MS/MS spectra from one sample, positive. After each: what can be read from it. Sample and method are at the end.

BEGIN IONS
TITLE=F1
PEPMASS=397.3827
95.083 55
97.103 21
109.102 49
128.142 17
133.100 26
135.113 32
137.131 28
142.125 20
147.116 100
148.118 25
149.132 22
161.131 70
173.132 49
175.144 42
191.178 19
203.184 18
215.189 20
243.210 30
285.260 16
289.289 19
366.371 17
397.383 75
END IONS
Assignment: Ion formula C29H49+; adduct and structure open. Retention time: 8.4 min.

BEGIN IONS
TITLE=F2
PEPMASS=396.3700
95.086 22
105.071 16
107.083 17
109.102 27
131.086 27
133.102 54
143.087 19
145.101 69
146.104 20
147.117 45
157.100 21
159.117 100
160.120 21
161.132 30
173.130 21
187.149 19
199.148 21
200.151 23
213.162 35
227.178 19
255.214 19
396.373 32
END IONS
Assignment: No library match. No confident formula. By mass alone: 161.132 C12H17+, 159.117 C12H15+, 147.117 C11H15+, 145.101 C11H13+, 133.102 C10H13+, 131.086 C10H11+, 109.102 C8H13+, 105.071 C8H9+, 95.086 C7H11+. Retention time: 8.5 min.

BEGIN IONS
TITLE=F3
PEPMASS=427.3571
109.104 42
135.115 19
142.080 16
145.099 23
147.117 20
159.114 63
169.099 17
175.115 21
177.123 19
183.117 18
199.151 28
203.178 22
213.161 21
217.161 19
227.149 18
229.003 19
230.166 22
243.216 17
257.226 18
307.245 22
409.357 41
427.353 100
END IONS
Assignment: Best ion formula, uncertain: C29H47O2+. Much of the strong signal is not assigned to this ion. Retention time: 8.5 min.

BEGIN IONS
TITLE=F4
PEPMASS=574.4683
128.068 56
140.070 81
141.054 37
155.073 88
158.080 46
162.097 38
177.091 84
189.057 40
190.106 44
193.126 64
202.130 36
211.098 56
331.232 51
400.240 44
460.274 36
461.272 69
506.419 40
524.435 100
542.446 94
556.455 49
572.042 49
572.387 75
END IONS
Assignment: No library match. No confident formula. Neutral losses: H2O to 556.455. Retention time: 8.5 min.

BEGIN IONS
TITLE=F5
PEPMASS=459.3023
105.068 7 C8H9+
107.086 6 C8H11+
121.092 7
131.085 9 C10H11+
159.123 7
160.085 6
177.132 5
201.129 6
213.138 8
235.053 93
236.057 6
257.189 6
291.113 93 C16H20O3P+ loss of C12H24
292.117 14
347.135 8
347.175 100 C20H28O3P+ loss of C8H16
348.177 11
383.357 6
402.344 7
403.241 12 C24H36O3P+ loss of C4H8
404.233 7
457.073 5
END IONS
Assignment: Likely formula C28H43O3P ([M+H]+, ion C28H44O3P+). Class: Benzene and substituted derivatives. Retention time: 8.6 min.
Candidates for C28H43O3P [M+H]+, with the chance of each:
bis(2,4-ditert-butylphenyl) hydrogen phosphite, CC(C)(C)c1ccc(OP(O)Oc2ccc(C(C)(C)C)cc2C(C)(C)C)c(C(C)(C)C)c1 (0.49)
bis(3,5-ditert-butylphenyl) hydrogen phosphite, CC(C)(C)c1cc(OP(O)Oc2cc(C(C)(C)C)cc(C(C)(C)C)c2)cc(C(C)(C)C)c1 (0.03)
bis(3,4-ditert-butylphenyl) hydrogen phosphite, CC(C)(C)c1ccc(OP(O)Oc2ccc(C(C)(C)C)c(C(C)(C)C)c2)cc1C(C)(C)C (0.03)
other (0.45)

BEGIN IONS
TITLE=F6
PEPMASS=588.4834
123.118 17
126.090 11 C7H12NO+
136.076 33 C8H10NO+
137.061 43 C8H9O2+
138.065 13
154.086 100 C8H12NO2+
156.103 30 C8H14NO2+
168.101 62 C9H14NO2+
169.092 16
172.098 57
186.111 47 C9H16NO3+
204.124 26 C9H18NO4+
222.131 10
521.444 10
538.451 35
539.462 19
556.456 32 C32H62NO6+ loss of CH4O
557.455 24
558.018 45
558.458 10
570.470 37 C33H64NO6+ loss of H2O
571.474 15
END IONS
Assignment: Best ion formula, uncertain: C33H66NO7+. Retention time: 8.6 min.

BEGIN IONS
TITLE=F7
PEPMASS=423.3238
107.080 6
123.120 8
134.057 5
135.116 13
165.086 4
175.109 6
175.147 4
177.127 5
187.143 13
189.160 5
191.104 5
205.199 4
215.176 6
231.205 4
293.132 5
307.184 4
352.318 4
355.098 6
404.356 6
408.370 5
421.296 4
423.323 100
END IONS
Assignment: Best ion formula, uncertain: C27H44NaO2+. This ion alone may not settle the call. Retention time: 8.6 min.

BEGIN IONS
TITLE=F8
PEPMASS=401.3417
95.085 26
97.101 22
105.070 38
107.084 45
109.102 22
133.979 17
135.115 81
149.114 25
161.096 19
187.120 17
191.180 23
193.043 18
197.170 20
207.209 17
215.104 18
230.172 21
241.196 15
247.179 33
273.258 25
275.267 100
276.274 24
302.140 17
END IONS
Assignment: Best ion formula, uncertain: C27H45O2+. Much of the strong signal is not assigned to this ion. Retention time: 8.6 min.

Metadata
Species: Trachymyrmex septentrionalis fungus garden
Instrument: maXis
Study design: Fungus gardens of the ant Trachymyrmex septentrionalis were extracted and profiled by LC-MS/MS for metabolomics. Samples are numbered fungus garden extracts with no explicit treatment groups, alongside methanol blanks and standard mixes.
Preparation in this study: Fungus garden extracted with DCM:MeOH 2:1; UPLC on Kinetex 1.7 um C18 column (50x2.1 mm) with maXis Q-TOF (Bruker) ESI MS/MS.
Sample metadata: method: C18 UHPLC, maXis Q-TOF ESI; extract: DCM:MeOH 2:1; material: fungus garden
Study: 20180213 NSF FGA metadata MassIVE
